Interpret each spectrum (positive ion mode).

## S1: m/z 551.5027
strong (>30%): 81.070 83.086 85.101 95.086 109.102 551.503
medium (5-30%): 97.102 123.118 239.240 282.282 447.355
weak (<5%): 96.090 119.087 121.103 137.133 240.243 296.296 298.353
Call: Formula candidates: C35H67O4+, score 0.61. Assuming C35H67O4+: peaks explained: 137.133 C10H17+, 97.102 C7H13+, 95.086 C7H11+, 85.101 C6H13+, 83.086 C6H11+, 81.070 C6H9+. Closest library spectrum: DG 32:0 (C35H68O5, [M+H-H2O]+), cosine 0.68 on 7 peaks; too weak to name it. Elutes at 5.9 min.

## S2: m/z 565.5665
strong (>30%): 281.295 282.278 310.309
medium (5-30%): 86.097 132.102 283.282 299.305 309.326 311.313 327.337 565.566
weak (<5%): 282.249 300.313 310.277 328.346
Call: [M+H]+ of C36H72N2O2; probably N-[2-(hexadecanoylamino)ethyl]octadecanamide, CCCCCCCCCCCCCCCCCC(=O)NCCNC(=O)CCCCCCCCCCCCCCC or a near isomer. Class: Fatty Acyls. Elutes at 5.9 min.
Possible structures for C36H72N2O2 [M+H]+ (probability): 0.73 N-[2-(hexadecanoylamino)ethyl]octadecanamide, CCCCCCCCCCCCCCCCCC(=O)NCCNC(=O)CCCCCCCCCCCCCCC; 0.27 not listed
Peak assignments: 565.566 = C36H73N2O2+ precursor; 327.337 = C20H43N2O+; 310.309 = C20H40NO+; 309.326 = C20H41N2+; 299.305 = C18H39N2O+; 282.278 = C18H36NO+; 281.295 = C18H37N2+; 132.102 = C6H14NO2+; 86.097 = C5H12N+

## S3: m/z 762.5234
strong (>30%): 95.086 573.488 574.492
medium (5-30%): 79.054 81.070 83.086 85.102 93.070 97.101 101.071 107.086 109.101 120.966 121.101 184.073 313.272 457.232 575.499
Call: Ion formula probably C38H78NNaO10P+. Another ion of the same compound would help confirm this. Elutes at 5.9 min.
Peak assignments: 575.499 = C35H68NaO4+; 313.272 = C19H37O3+; 121.101 = C9H13+; 109.101 = C8H13+; 107.086 = C8H11+; 97.101 = C7H13+; 95.086 = C7H11+; 93.070 = C7H9+; 85.102 = C6H13+; 83.086 = C6H11+; 81.070 = C6H9+; 79.054 = C6H7+

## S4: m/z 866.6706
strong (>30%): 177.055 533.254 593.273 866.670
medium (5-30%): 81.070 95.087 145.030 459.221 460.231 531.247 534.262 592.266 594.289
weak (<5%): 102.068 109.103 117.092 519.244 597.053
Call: Composition C48H93NNaO10+; not identified further. Another ion of the same compound would help confirm this. Elutes at 5.9 min.

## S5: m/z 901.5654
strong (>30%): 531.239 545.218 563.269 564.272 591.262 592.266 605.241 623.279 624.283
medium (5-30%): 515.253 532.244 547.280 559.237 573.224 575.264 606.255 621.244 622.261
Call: No formula scored well. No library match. Elutes at 5.9 min.

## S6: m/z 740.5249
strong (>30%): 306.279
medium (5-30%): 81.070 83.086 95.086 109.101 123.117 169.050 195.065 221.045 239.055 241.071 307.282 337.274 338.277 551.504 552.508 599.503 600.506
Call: Likely formula C41H74NO8P ([M+H]+, ion C41H75NO8P+). Class: Glycerophospholipids. Elutes at 5.9 min.
Possible structures for C41H74NO8P [M+H]+ (probability): 0.30 LNAPE 18:2/N-18:2, CCCCCC=CCC=CCCCCCCCC(=O)NCCOP(=O)(O)OCC(O)COC(=O)CCCCCCCC=CCC=CCCCCC; 0.70 not listed
Peak assignments: 599.503 = C39H67O4+; 551.504 = C35H67O4+; 337.274 = C21H37O3+; 306.279 = C20H36NO+; 221.045 = C11H9O5+; 195.065 = C10H11O4+; 169.050 = C8H9O4+; 123.117 = C9H15+; 109.101 = C8H13+; 95.086 = C7H11+; 83.086 = C6H11+; 81.070 = C6H9+

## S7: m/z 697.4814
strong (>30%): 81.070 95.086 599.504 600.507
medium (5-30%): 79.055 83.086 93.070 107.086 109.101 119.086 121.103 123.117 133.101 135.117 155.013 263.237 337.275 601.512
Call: A weak lead: PA 36:4, C39H69O8P, [M+H]+. Elutes at 5.9 min.
Peak assignments: 599.504 = C39H67O4+; 337.275 = C21H37O3+; 263.237 = C18H31O+; 135.117 = C10H15+; 133.101 = C10H13+; 123.117 = C9H15+; 119.086 = C9H11+; 109.101 = C8H13+; 107.086 = C8H11+; 95.086 = C7H11+; 93.070 = C7H9+; 83.086 = C6H11+; 81.070 = C6H9+; 79.055 = C6H7+

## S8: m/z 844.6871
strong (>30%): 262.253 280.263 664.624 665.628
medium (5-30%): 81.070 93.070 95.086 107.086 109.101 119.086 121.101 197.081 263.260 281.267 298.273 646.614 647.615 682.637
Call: A weak lead: HexCer 42:1;O4, C48H93NO10, [M+H]+. Elutes at 5.9 min.
Peak assignments: 682.637 = C42H84NO5+; 665.628 = C46H81O2+; 664.624 = C42H82NO4+; 647.615 = C46H79O+; 646.614 = C42H80NO3+; 298.273 = C18H36NO2+; 280.263 = C18H34NO+; 262.253 = C18H32N+; 197.081 = C10H13O4+; 121.101 = C9H13+; 119.086 = C9H11+; 109.101 = C8H13+; 107.086 = C8H11+; 95.086 = C7H11+; 93.070 = C7H9+; 81.070 = C6H9+

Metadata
Species: Zea mays with Bacillus subtilis
Mass spectrometer: Q-Exactive
Preparation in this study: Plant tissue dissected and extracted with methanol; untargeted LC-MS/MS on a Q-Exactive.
Extract: methanol
Treatment: Bacillus subtilis inoculation
Material: corn plant tissue
Study: Corn-Bacillus Interaction V
Accession: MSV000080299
